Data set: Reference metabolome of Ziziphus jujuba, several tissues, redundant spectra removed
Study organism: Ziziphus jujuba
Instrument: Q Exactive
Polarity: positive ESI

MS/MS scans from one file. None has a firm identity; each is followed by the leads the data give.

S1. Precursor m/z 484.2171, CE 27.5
55.055 2
70.066 8 C4H8N+
81.034 4 C5H5O+
85.029 4 C4H5O2+
91.055 13 C7H7+
96.081 11 C6H10N+
98.097 15 C6H12N+
109.029 3
114.091 3
116.107 97 C6H14NO+
119.049 26 C8H7O+
125.096 3
147.044 21 C9H7O2+
157.039 2
175.039 45 C10H7O3+
207.065 58 C11H11O4+
351.108 2
484.217 100 precursor
Interpretation: Ion formula probably C23H34NO10+.

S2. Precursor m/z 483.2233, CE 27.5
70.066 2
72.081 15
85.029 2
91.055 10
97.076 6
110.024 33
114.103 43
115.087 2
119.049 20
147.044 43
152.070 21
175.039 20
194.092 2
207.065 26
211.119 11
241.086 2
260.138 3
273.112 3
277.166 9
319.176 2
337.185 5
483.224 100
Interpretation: Fragments with one fitting formula: 152.070 C8H10NO2+, 114.103 C5H12N3+, 110.024 C5H4NO2+, 97.076 C5H9N2+, 91.055 C7H7+, 85.029 C4H5O2+. Possible markers: 91.055 (benzyl or tropylium). Tentative formulas, best first: C25H31N4O6+ (86% of fragment height). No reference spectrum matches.

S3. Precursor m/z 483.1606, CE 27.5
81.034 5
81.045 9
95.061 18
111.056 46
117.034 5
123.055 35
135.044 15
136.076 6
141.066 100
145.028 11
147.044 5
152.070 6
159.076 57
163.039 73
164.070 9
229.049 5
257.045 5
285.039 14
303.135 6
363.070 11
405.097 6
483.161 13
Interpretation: Fragments with one fitting formula: 159.076 C6H11N2O3+, 152.070 C8H10NO2+, 141.066 C6H9N2O2+, 136.076 C8H10NO+, 123.055 C6H7N2O+, 111.056 C5H7N2O+, 95.061 C5H7N2+, 81.045 C4H5N2+. Formula: undetermined. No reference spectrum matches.

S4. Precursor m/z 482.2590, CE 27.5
79.055 6 C6H7+
81.034 20 C5H5O+
81.070 8 C6H9+
83.050 6 C5H7O+
83.086 7 C6H11+
85.029 10 C4H5O2+
91.055 7 C7H7+
95.050 8 C6H7O+
96.081 5
114.092 100
130.086 5
137.060 6 C8H9O2+
138.055 5
147.117 5 C11H15+
153.127 9 C10H17O+
164.070 5 C9H10NO2+
175.111 5 C12H15O+
193.122 21 C12H17O2+
211.133 17 C12H19O3+
267.159 9
285.169 47 C15H25O5+
318.154 7
Interpretation: Ion formula probably C21H40NO11+.

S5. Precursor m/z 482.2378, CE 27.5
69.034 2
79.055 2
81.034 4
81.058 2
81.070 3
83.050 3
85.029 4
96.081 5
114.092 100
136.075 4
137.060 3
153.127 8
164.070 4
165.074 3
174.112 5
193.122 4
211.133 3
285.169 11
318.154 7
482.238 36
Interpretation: Tentative formulas, best first: C24H36NO9+ (86% of fragment height). Assuming C24H36NO9+: peaks explained: 318.154 C14H24NO7+, 285.169 C15H25O5+, 174.112 C8H16NO3+, 164.070 C9H10NO2+, 153.127 C10H17O+, 81.034 C5H5O+. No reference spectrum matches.

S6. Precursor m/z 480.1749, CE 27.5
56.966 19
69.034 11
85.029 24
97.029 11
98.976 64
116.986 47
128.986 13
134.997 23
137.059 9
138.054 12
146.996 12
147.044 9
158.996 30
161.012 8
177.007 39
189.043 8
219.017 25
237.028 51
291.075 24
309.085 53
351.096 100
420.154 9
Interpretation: Fragments with one fitting formula: 97.029 C5H5O2+, 85.029 C4H5O2+. Formula: undetermined. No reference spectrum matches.

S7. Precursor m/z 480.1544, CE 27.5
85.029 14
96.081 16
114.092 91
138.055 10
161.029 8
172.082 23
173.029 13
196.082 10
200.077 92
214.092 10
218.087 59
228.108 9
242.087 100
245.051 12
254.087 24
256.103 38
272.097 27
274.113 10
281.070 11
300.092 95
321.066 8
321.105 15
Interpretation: Neutral losses: C6H12O6 to 300.092. Fragments with one fitting formula: 138.055 C7H8NO2+, 114.092 C6H12NO+, 96.081 C6H10N+, 85.029 C4H5O2+. Formula: undetermined. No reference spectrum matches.

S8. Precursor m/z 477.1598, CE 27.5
81.034 2
85.029 2
89.039 4 C7H5+
117.034 6 C8H5O+
135.044 14 C8H7O2+
145.028 10 C9H5O2+
163.039 100 C9H7O3+
164.042 2
181.049 2
307.080 2
325.091 4
Interpretation: Tentatively O=C(C=Cc1ccc(O)c(O)c1)OCC1OC(OCC(O)C(O)C(O)CO)C(O)C(O)C1O or a related isomer (C20H28O13, [M+H]+).
Structure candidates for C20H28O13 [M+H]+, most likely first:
  O=C(C=Cc1ccc(O)c(O)c1)OCC1OC(OCC(O)C(O)C(O)CO)C(O)C(O)C1O 0.65
  something else 0.35

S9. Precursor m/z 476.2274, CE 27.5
58.066 26 C3H8N+
69.034 3 C4H5O+
85.029 5 C4H5O2+
107.049 39 C7H7O+
115.054 5 C9H7+
121.065 4 C8H9O+
137.060 7 C8H9O2+
143.049 9 C10H7O+
145.065 5 C10H9O+
175.075 4 C11H11O2+
207.029 4 C10H7O5+
209.095 3 C15H13O+
219.029 11 C11H7O5+
237.040 10 C11H9O6+
237.090 4
261.039 9 C13H9O6+
269.117 12 C17H17O3+
271.132 3 C17H19O3+
303.050 3 C15H11O7+
314.175 52 C19H24NO3+
339.078 6
476.228 100 precursor
Interpretation: Ion formula probably C25H34NO8+.
Structure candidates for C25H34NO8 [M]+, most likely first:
  COc1cc2c(cc1O)C(Cc1ccc(OC3OC(CO)C(O)C(O)C3O)cc1)[N+](C)(C)CC2 0.18
  something else 0.82

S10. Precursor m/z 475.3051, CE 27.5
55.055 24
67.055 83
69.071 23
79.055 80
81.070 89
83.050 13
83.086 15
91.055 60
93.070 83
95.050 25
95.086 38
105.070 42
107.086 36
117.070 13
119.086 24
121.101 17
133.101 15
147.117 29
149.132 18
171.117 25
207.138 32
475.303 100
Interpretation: Fragments with one fitting formula: 171.117 C13H15+, 149.132 C11H17+, 147.117 C11H15+, 133.101 C10H13+, 121.101 C9H13+, 119.086 C9H11+, 117.070 C9H9+, 107.086 C8H11+, 105.070 C8H9+, 95.086 C7H11+, 95.050 C6H7O+, 93.070 C7H9+, 91.055 C7H7+, 83.086 C6H11+, 83.050 C5H7O+, 81.070 C6H9+, 79.055 C6H7+. Possible markers: 91.055 (benzyl or tropylium). Formula: undetermined. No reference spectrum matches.

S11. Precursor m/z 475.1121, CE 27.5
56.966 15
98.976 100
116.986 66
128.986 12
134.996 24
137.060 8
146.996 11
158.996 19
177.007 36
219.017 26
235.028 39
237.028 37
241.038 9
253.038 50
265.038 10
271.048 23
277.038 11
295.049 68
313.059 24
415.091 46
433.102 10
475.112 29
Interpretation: Probably not a sample metabolite as such: calcium adduct ion, CaC18H27O12+.

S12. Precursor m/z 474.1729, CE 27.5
111.055 3
120.044 3
132.044 21 C8H6NO+
134.060 5 C8H8NO+
151.061 9 C6H7N4O+
194.067 4
202.097 2
242.092 5 C13H12N3O2+
257.103 4
259.119 10 C13H15N4O2+
284.114 4
302.124 15
327.118 4
345.130 100 C15H17N6O4+
346.133 2
474.172 20 precursor
Interpretation: [M+H]+ of C20H23N7O7, probably Folinic acid, Nc1nc(=O)c2c([nH]1)NCC(CNc1ccc(C(=O)NC(CCC(=O)O)C(=O)O)cc1)N2C=O.
Structure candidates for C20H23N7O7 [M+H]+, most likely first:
  Folinic acid, Nc1nc(=O)c2c([nH]1)NCC(CNc1ccc(C(=O)NC(CCC(=O)O)C(=O)O)cc1)N2C=O 0.71
  something else 0.29

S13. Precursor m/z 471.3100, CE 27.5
81.070 36 C6H9+
93.070 21 C7H9+
95.086 24 C7H11+
105.070 27 C8H9+
107.086 25 C8H11+
119.086 23 C9H11+
121.101 18 C9H13+
131.085 23 C10H11+
133.101 20 C10H13+
139.112 17 C9H15O+
145.101 19 C11H13+
147.117 18 C11H15+
161.132 20 C12H17+
171.117 19 C13H15+
173.132 17 C13H17+
187.148 20 C14H19+
215.180 17 C16H23+
279.210 21
381.278 26
383.295 16 C26H39O2+ (C3H4O3 lost)
425.308 39
471.310 100 precursor
Interpretation: Ion formula probably C29H43O5+.

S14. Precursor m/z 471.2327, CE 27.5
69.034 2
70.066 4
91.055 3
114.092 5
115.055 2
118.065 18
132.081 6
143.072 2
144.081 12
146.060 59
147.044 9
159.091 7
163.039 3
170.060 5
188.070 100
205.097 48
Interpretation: Tentative formulas, best first: C22H35N2O9+ (88% of fragment height). Assuming C22H35N2O9+: main product ions: 205.097 C11H13N2O2+, 188.070 C11H10NO2+, 170.060 C11H8NO+, 159.091 C10H11N2+, 147.044 C9H7O2+, 146.060 C9H8NO+, 144.081 C10H10N+, 132.081 C9H10N+, 118.065 C8H8N+, 114.092 C6H12NO+, 70.066 C4H8N+. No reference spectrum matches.

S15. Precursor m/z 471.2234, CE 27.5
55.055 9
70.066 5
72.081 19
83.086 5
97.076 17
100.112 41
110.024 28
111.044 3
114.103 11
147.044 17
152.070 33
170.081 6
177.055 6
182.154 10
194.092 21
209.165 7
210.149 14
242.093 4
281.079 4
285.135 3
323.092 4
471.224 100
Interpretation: Fragments with one fitting formula: 170.081 C8H12NO3+, 152.070 C8H10NO2+, 114.103 C5H12N3+, 111.044 C6H7O2+, 110.024 C5H4NO2+, 100.112 C6H14N+, 97.076 C5H9N2+, 83.086 C6H11+. Tentative formulas, best first: C24H31N4O6+ (86% of fragment height). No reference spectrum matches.

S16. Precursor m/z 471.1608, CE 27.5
70.066 4 C4H8N+
72.082 4 C4H10N+
86.097 5 C5H12N+
114.103 3
118.065 28 C8H8N+
137.060 21 C8H9O2+
143.073 4
144.081 16 C10H10N+
146.060 69 C9H8NO+
156.081 4 C11H10N+
160.076 5 C10H10NO+
170.060 11 C11H8NO+
184.076 6 C12H10NO+
188.070 100 C11H10NO2+
193.050 3
230.081 33 C13H12NO3+
242.081 3
254.081 4
296.091 3
400.102 6 C20H18NO8+ (H9NO3 lost)
418.113 5 C20H20NO9+ (2 H2O + NH3 lost)
436.124 5 C20H22NO10+ (H2O + NH3 lost)
Interpretation: Ion formula probably C20H27N2O11+.

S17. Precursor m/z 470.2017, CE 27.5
70.066 17 C4H8N+
72.081 7 C4H10N+
74.061 6 C3H8NO+
81.034 6 C5H5O+
84.081 5 C5H10N+
89.039 10 C7H5+
96.081 20 C6H10N+
98.097 5 C6H12N+
114.091 19 C6H12NO+
117.034 24 C8H5O+
130.086 6 C6H12NO2+
132.102 61 C6H14NO2+
135.044 15 C8H7O2+
145.028 67 C9H5O2+
146.081 45 C6H12NO3+
147.043 7 C9H7O2+
149.060 6 C9H9O2+
163.039 73 C9H7O3+
177.054 100 C10H9O3+
197.128 5
308.133 12
470.202 78 precursor
Interpretation: Likely formula C22H31NO10 ([M+H]+, ion C22H32NO10+).

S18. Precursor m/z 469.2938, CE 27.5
81.070 19 C6H9+
93.070 17 C7H9+
95.086 23 C7H11+
105.070 24 C8H9+
107.086 29 C8H11+
109.101 16 C8H13+
119.086 24 C9H11+
121.101 19 C9H13+
131.085 17 C10H11+
133.101 20 C10H13+
145.101 16 C11H13+
147.117 12 C11H15+
157.101 12 C12H13+
159.117 14 C12H15+
161.133 16 C12H17+
171.116 15 C13H15+
173.132 16 C13H17+
185.132 16 C14H17+
187.148 14 C14H19+
405.276 12
423.288 33
469.293 100 precursor
Interpretation: Ion formula probably C29H41O5+.

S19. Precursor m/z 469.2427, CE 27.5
69.034 45 C4H5O+
81.034 23 C5H5O+
81.070 22 C6H9+
85.029 100 C4H5O2+
93.070 28 C7H9+
95.086 44 C7H11+
97.029 31 C5H5O2+
105.070 32 C8H9+
107.086 25 C8H11+
119.086 28 C9H11+
121.101 69 C9H13+
123.080 28 C8H11O+
133.101 23 C10H13+
135.117 22 C10H15+
145.101 30 C11H13+
151.075 21 C9H11O2+
197.096 23 C14H13O+
215.107 62 C14H15O2+
253.158 50 C18H21O+
271.169 76 C18H23O2+
289.179 65 C18H25O3+
307.190 37 C18H27O4+
Interpretation: Likely formula C24H36O9 ([M+H]+, ion C24H37O9+).

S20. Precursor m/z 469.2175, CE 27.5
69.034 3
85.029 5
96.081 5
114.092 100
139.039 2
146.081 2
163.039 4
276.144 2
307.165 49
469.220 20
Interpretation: Neutral losses: C6H10O5 to 307.165. Fragments with one fitting formula: 114.092 C6H12NO+, 85.029 C4H5O2+. Tentative formulas, best first: C22H33N2O9+ (78% of fragment height). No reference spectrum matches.

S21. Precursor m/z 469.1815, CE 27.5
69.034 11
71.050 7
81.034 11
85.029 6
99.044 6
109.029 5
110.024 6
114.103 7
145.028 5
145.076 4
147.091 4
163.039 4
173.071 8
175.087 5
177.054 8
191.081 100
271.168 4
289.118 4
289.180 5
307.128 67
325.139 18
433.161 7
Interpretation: Tentative formulas, best first: C21H29N2O10+ (84% of fragment height). If right, neutral C21H28N2O10, [M+H]+. Assuming C21H29N2O10+: peaks explained: 433.161 C21H25N2O8+, 325.139 C15H21N2O6+, 307.128 C15H19N2O5+, 289.180 C18H25O3+, 191.081 C10H11N2O2+, 177.054 C10H9O3+, 175.087 C10H11N2O+, 173.071 C10H9N2O+, 163.039 C9H7O3+, 145.028 C9H5O2+, 110.024 C5H4NO2+, 109.029 C6H5O2+, 99.044 C5H7O2+, 85.029 C4H5O2+, 81.034 C5H5O+, 71.050 C4H7O+, 69.034 C4H5O+. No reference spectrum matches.

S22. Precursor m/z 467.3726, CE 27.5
55.055 10 C4H7+
57.071 27 C4H9+
59.050 3
67.055 74 C5H7+
69.071 8 C5H9+
71.086 20 C5H11+
81.070 22 C6H9+
83.086 12 C6H11+
85.065 2
85.102 9 C6H13+
91.055 5 C7H7+
93.070 3
95.086 21 C7H11+
97.102 5 C7H13+
107.086 3 C8H11+
109.101 60 C8H13+
119.086 4 C9H11+
123.117 4 C9H15+
155.106 3
173.117 20 C9H17O3+
239.237 7 C16H31O+
467.373 100 precursor
Interpretation: Ion formula probably C28H51O5+.
